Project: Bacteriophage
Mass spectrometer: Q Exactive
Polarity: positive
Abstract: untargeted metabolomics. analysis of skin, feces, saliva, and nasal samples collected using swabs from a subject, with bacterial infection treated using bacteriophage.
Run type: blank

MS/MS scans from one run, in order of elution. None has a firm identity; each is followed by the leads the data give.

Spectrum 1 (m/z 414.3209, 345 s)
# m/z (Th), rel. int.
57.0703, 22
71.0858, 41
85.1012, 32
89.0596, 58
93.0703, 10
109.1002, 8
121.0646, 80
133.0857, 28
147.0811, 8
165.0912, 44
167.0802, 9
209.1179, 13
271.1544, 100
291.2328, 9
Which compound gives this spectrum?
Tentatively nonoxynol 4, CCCCCCCCCc1ccc(OCCOCCOCCOCCO)cc1 or a related isomer (C23H40O5, [M+NH4]+).
Ranked candidates for C23H40O5 [M+NH4]+: 30% CCCCCCC(C)(C)c1ccc(OCCOCCOCCOCCO)cc1; 19% nonoxynol 4, CCCCCCCCCc1ccc(OCCOCCOCCOCCO)cc1; 51% something else
Peak assignments: 57.0703: C4H9+; 71.0858: C5H11+; 85.1012: C6H13+; 93.0703: C7H9+; 109.1002: C8H13+; 121.0646: C8H9O+; 147.0811: C10H11O+; 165.0912: C10H13O2+; 209.1179: C12H17O3+; 271.1544: C14H23O5+ (C9H21N lost)

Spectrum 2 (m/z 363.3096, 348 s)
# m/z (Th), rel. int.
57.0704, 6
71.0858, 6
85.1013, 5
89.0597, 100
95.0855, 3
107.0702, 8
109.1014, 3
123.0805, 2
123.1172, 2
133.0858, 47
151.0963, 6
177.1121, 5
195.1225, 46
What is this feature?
Tentatively 3,6,9,12-Tetraoxatetracosan-1-ol, CCCCCCCCCCCCOCCOCCOCCOCCO or a related isomer (C20H42O5, [M+H]+).
Ranked candidates for C20H42O5 [M+H]+: 50% 3,6,9,12-Tetraoxatetracosan-1-ol, CCCCCCCCCCCCOCCOCCOCCOCCO; 8% 2-[2-[2-(2-dodecan-2-yloxyethoxy)ethoxy]ethoxy]ethanol, CCCCCCCCCCC(C)OCCOCCOCCOCCO; 42% something else
Peak assignments: 57.0704: C4H9+; 71.0858: C5H11+; 85.1013: C6H13+; 107.0702: C4H11O3+; 151.0963: C6H15O4+; 195.1225: C8H19O5+ (C12H24 lost)

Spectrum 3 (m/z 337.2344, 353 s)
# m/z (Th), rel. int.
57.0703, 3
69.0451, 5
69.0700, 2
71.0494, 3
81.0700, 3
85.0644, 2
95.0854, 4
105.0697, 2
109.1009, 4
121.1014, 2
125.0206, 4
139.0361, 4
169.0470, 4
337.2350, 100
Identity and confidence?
Best ion formula, uncertain: C18H34NaO4+. This spectrum alone may not be enough to confirm it.
Peak assignments: 57.0703: C4H9+; 69.0700: C5H9+; 71.0494: C4H7O+; 81.0700: C6H9+; 85.0644: C5H9O+; 95.0854: C7H11+; 105.0697: C8H9+; 109.1009: C8H13+; 121.1014: C9H13+; 125.0206: C4H6NaO3+; 139.0361: C5H8NaO3+ (C13H26O lost); 169.0470: C6H10NaO4+ (C12H24 lost); 337.2350: C18H34NaO4+ (precursor)

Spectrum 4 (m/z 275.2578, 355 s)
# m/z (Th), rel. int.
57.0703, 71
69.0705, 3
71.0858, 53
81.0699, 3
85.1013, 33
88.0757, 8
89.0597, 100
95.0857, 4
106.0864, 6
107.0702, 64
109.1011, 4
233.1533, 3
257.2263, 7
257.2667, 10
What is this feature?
[M+H]+ of C16H34O3; probably 2-(2-dodecoxyethoxy)ethanol, CCCCCCCCCCCCOCCOCCO or a near isomer.
Ranked candidates for C16H34O3 [M+H]+: 76% 2-(2-dodecoxyethoxy)ethanol, CCCCCCCCCCCCOCCOCCO; 24% something else
Peak assignments: 57.0703: C4H9+; 71.0858: C5H11+; 85.1013: C6H13+ (C10H22O3 lost); 107.0702: C4H11O3+ (C12H24 lost)

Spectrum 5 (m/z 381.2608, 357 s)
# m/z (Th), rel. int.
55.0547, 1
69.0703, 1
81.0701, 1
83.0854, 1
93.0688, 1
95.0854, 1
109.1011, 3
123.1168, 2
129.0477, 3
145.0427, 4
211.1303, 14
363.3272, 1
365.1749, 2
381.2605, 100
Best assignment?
Best ion formula, uncertain: C20H38NaO5+.
Peak assignments: 55.0547: C4H7+; 69.0703: C5H9+; 81.0701: C6H9+; 83.0854: C6H11+; 95.0854: C7H11+; 109.1011: C8H13+; 123.1168: C9H15+; 211.1303: C10H20NaO3+ (C10H18O2 lost); 381.2605: C20H38NaO5+ (precursor)

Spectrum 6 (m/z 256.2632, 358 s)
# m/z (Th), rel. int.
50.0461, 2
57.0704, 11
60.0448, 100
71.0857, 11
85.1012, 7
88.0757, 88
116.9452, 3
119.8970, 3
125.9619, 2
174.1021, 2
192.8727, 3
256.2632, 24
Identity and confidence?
Tentatively N-tetradecylacetamide, CCCCCCCCCCCCCCNC(C)=O or a related isomer (C16H33NO, [M+H]+).
Ranked candidates for C16H33NO [M+H]+: 69% N-tetradecylacetamide, CCCCCCCCCCCCCCNC(C)=O; 31% something else
Peak assignments: 57.0704: C4H9+ (C12H25NO lost); 60.0448: C2H6NO+ (C14H28 lost); 71.0857: C5H11+ (C11H23NO lost); 85.1012: C6H13+ (C10H21NO lost); 88.0757: C4H10NO+ (C12H24 lost); 256.2632: C16H34NO+ (precursor)

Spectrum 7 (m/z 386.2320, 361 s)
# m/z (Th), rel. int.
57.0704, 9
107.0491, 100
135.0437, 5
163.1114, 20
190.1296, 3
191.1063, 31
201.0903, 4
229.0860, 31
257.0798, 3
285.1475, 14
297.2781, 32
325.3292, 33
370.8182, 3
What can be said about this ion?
Likely formula C23H28O4 ([M+NH4]+, ion C23H32NO4+).
Ranked candidates for C23H28O4 [M+NH4]+: 12% CC(C)(C)c1cc(C=O)cc(Cc2cc(C=O)cc(C(C)(C)C)c2O)c1O; 3% CC(C)(C)c1cc(Cc2ccc(OC=O)c(C(C)(C)C)c2)ccc1OC=O (in silico); 85% something else
Peak assignments: 57.0704: C4H9+; 107.0491: C7H7O+; 135.0437: C8H7O2+; 163.1114: C11H15O+; 191.1063: C12H15O2+ (C11H17NO2 lost); 229.0860: C14H13O3+ (C9H19NO lost); 285.1475: C18H21O3+ (C5H11NO lost)

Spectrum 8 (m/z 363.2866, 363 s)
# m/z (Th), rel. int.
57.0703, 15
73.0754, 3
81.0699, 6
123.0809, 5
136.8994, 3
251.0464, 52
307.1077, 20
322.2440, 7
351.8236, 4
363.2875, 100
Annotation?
Low-mass fragments fit 123.0809 C8H11O+, 81.0699 C6H9+, 73.0754 C3H9N2+, 57.0703 C4H9+. No formula scored well. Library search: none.

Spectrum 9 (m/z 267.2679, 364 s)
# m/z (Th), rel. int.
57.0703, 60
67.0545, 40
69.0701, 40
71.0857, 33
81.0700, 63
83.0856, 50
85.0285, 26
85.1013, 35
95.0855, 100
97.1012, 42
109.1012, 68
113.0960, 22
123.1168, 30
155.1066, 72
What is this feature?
Best ion formula, uncertain: C18H35O+. This spectrum alone may not be enough to confirm it.
Peak assignments: 57.0703: C4H9+; 67.0545: C5H7+; 69.0701: C5H9+ (C13H26O lost); 71.0857: C5H11+ (C13H24O lost); 81.0700: C6H9+ (C12H26O lost); 83.0856: C6H11+ (C12H24O lost); 85.1013: C6H13+ (C12H22O lost); 95.0855: C7H11+ (C11H24O lost); 97.1012: C7H13+ (C11H22O lost); 109.1012: C8H13+ (C10H22O lost); 113.0960: C7H13O+ (C11H22 lost); 123.1168: C9H15+ (C9H20O lost)

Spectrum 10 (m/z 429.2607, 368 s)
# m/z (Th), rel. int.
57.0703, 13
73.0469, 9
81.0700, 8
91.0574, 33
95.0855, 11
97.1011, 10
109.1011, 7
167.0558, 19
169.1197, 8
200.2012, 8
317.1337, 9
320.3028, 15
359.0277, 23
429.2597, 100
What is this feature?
Best ion formula, uncertain: C24H38NaO5+.

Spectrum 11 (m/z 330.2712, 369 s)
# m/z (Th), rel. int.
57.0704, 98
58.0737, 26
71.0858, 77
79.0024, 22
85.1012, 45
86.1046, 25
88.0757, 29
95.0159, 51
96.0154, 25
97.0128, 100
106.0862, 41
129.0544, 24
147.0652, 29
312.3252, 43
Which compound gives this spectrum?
Low-mass fragments fit 129.0544 C6H9O3+, 106.0862 C4H12NO2+, 88.0757 C4H10NO+, 85.1012 C6H13+, 71.0858 C5H11+, 57.0704 C4H9+. No formula scored well. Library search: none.

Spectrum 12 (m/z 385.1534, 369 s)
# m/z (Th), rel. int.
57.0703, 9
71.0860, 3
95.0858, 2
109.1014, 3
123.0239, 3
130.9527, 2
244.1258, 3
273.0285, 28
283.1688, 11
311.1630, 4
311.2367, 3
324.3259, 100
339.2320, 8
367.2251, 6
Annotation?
Best ion formula, uncertain: C20H27NaO4P+. Some main peaks are unassigned, so the spectrum may be mixed.

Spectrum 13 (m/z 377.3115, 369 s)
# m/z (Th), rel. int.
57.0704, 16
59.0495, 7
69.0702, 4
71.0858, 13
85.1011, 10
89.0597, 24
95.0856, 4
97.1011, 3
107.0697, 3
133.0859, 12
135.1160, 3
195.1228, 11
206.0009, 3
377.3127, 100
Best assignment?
Low-mass fragments fit 133.0859 C6H13O3+, 107.0697 C4H11O3+, 97.1011 C7H13+, 95.0856 C7H11+, 89.0597 C4H9O2+, 85.1011 C6H13+, 71.0858 C5H11+, 69.0702 C5H9+, 59.0495 C3H7O+, 57.0704 C4H9+. No formula scored well. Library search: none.

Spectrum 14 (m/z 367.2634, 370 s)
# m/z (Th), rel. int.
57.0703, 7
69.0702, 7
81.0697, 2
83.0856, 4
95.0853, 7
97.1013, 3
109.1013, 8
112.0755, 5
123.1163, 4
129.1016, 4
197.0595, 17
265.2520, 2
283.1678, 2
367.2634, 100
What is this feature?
Low-mass fragments fit 123.1163 C9H15+, 112.0755 C6H10NO+, 109.1013 C8H13+, 97.1013 C7H13+, 95.0853 C7H11+, 83.0856 C6H11+, 81.0697 C6H9+, 69.0702 C5H9+, 57.0703 C4H9+. No formula scored well. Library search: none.

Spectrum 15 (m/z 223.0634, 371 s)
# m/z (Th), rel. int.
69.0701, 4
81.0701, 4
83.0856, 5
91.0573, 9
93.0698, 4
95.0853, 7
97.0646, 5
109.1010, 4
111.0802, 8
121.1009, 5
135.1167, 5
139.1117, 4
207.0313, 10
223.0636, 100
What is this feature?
Low-mass fragments fit 111.0802 C7H11O+, 97.0646 C6H9O+, 95.0853 C7H11+, 93.0698 C7H9+, 83.0856 C6H11+, 81.0701 C6H9+, 69.0701 C5H9+. No formula scored well. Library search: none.

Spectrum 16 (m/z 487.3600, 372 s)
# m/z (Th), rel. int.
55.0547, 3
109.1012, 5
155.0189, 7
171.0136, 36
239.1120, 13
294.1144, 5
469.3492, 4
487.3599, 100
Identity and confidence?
The ion is C25H52NaO7+. This ion alone may not settle the call.

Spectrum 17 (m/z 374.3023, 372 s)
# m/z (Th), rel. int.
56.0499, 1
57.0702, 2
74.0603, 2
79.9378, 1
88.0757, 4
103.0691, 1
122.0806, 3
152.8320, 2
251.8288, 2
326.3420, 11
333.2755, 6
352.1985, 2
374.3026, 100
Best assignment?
The ion is C22H41NNaO2+. This ion alone may not settle the call.

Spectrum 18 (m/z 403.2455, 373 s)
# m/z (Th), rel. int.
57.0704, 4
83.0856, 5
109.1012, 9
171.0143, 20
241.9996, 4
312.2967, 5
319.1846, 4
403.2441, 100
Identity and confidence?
Low-mass fragments fit 109.1012 C8H13+, 83.0856 C6H11+, 57.0704 C4H9+. No formula scored well. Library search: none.

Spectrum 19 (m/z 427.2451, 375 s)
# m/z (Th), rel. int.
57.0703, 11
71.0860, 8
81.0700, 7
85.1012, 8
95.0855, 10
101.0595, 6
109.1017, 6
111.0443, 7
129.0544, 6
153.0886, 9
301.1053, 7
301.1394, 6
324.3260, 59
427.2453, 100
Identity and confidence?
Low-mass fragments fit 129.0544 C6H9O3+, 111.0443 C6H7O2+, 109.1017 C8H13+, 101.0595 C5H9O2+, 95.0855 C7H11+, 85.1012 C6H13+, 81.0700 C6H9+, 71.0860 C5H11+, 57.0703 C4H9+. No formula scored well. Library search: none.

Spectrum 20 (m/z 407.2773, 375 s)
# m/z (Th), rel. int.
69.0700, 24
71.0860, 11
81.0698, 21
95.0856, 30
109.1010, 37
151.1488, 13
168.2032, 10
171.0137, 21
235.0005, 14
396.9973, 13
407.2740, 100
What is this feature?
Best ion formula, uncertain: C24H39O5+. This ion alone may not settle the call.
Peak assignments: 69.0700: C5H9+; 71.0860: C5H11+; 81.0698: C6H9+; 95.0856: C7H11+; 109.1010: C8H13+; 151.1488: C11H19+

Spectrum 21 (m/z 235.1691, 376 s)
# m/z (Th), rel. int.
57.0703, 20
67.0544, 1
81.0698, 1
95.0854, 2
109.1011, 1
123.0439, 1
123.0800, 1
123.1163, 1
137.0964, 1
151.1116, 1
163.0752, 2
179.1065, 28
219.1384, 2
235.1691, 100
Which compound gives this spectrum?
[M+H]+ of C15H22O2, probably 3,5-Ditert-butyl-4-hydroxybenzaldehyde, CC(C)(C)c1cc(C=O)cc(C(C)(C)C)c1O.
Ranked candidates for C15H22O2 [M+H]+: 87% 3,5-Ditert-butyl-4-hydroxybenzaldehyde, CC(C)(C)c1cc(C=O)cc(C(C)(C)C)c1O; 6% 3,5-Di-tert-butylsalicylaldehyde, CC(C)(C)c1cc(C=O)c(O)c(C(C)(C)C)c1; 7% something else
Peak assignments: 57.0703: C4H9+ (piece *C(C)(C)C); 95.0854: C7H11+ (C8H12O2 lost); 109.1011: C8H13+ (C7H10O2 lost); 123.0439: C7H7O2+ (C8H16 lost); 163.0752: C10H11O2+ (C5H12 lost); 179.1065: C11H15O2+ (piece *c1cc(C=O)cc(C(C)(C)C)c1O); 219.1384: C14H19O2+ (CH4 lost); 235.1691: C15H23O2+ (precursor)

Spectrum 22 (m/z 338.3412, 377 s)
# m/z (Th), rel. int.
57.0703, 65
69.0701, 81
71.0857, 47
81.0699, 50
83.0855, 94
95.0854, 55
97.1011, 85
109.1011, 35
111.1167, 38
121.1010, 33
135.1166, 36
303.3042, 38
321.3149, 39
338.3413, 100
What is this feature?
Likely formula C22H43NO ([M+H]+, ion C22H44NO+). Class: Fatty Acyls.
Peak assignments: 57.0703: C4H9+; 69.0701: C5H9+; 71.0857: C5H11+; 81.0699: C6H9+; 83.0855: C6H11+; 95.0854: C7H11+; 97.1011: C7H13+; 109.1011: C8H13+; 111.1167: C8H15+; 121.1010: C9H13+; 135.1166: C10H15+; 303.3042: C22H39+ (H2O + NH3 lost); 321.3149: C22H41O+ (NH3 lost); 338.3413: C22H44NO+ (precursor)

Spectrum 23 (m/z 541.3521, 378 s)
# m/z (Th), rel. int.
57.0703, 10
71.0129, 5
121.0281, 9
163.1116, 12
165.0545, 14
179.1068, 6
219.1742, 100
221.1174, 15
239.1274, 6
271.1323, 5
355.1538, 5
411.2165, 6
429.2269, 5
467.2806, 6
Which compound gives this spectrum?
Best ion formula, uncertain: C33H49O6+.
Peak assignments: 57.0703: C4H9+; 71.0129: C3H3O2+; 121.0281: C7H5O2+; 163.1116: C11H15O+; 165.0545: C9H9O3+; 179.1068: C11H15O2+; 219.1742: C15H23O+; 221.1174: C13H17O3+; 239.1274: C13H19O4+; 271.1323: C17H19O3+; 355.1538: C21H23O5+ (C12H26O lost); 411.2165: C25H31O5+ (C8H18O lost); 429.2269: C25H33O6+ (C8H16 lost); 467.2806: C29H39O5+ (C4H10O lost)

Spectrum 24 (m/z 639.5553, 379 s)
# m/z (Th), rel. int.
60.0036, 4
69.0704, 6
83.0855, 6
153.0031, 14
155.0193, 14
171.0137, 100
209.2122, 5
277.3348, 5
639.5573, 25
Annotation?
Low-mass fragments fit 83.0855 C6H11+, 69.0704 C5H9+. No formula scored well. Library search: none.

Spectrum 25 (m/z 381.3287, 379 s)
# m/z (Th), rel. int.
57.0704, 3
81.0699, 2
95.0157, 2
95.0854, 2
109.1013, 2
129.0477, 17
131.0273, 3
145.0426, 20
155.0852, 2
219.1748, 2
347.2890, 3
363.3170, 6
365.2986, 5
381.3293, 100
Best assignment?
Low-mass fragments fit 155.0852 C12H11+, 109.1013 C8H13+, 95.0854 C7H11+, 81.0699 C6H9+, 57.0704 C4H9+. No formula scored well. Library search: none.

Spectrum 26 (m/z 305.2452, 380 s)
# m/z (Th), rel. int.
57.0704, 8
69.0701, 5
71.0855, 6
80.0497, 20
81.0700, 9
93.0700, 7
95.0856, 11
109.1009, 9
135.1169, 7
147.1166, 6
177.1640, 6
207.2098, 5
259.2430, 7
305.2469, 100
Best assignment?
Low-mass fragments fit 109.1009 C8H13+, 95.0856 C7H11+, 93.0700 C7H9+, 81.0700 C6H9+, 80.0497 C5H6N+, 71.0855 C5H11+, 69.0701 C5H9+, 57.0704 C4H9+. No formula scored well. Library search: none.

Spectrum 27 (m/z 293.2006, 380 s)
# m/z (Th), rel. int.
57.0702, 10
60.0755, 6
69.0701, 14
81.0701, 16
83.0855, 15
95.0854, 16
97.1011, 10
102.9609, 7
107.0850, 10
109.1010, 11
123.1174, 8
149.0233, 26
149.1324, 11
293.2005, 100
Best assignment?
Low-mass fragments fit 149.1324 C11H17+, 109.1010 C8H13+, 107.0850 C8H11+, 97.1011 C7H13+, 95.0854 C7H11+, 83.0855 C6H11+, 81.0701 C6H9+, 69.0701 C5H9+, 57.0702 C4H9+. No formula scored well. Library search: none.

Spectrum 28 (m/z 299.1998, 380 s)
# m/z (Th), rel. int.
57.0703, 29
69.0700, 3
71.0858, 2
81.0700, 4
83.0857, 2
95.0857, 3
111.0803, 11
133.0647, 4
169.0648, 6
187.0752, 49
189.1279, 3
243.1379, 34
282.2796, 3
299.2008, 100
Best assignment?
Likely formula C20H26O2 ([M+H]+, ion C20H27O2+).
Peak assignments: 57.0703: C4H9+; 69.0700: C5H9+; 71.0858: C5H11+; 81.0700: C6H9+; 83.0857: C6H11+; 95.0857: C7H11+; 111.0803: C7H11O+ (C13H16O lost); 133.0647: C9H9O+ (C11H18O lost); 169.0648: C12H9O+ (C8H18O lost); 187.0752: C12H11O2+ (C8H16 lost); 189.1279: C13H17O+ (C7H10O lost); 243.1379: C16H19O2+ (C4H8 lost); 299.2008: C20H27O2+ (precursor)

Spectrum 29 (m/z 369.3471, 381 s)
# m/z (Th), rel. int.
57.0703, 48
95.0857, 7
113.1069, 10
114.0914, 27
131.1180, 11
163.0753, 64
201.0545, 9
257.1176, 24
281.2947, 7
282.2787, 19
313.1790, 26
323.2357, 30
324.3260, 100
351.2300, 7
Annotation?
Best ion formula, uncertain: C22H45N2O2+.
Peak assignments: 57.0703: C4H9+; 95.0857: C7H11+; 113.1069: C6H13N2+; 114.0914: C6H12NO+; 131.1180: C6H15N2O+; 281.2947: C18H37N2+ (C4H8O2 lost); 282.2787: C18H36NO+ (C4H9NO lost); 324.3260: C21H42NO+ (CH3NO lost)
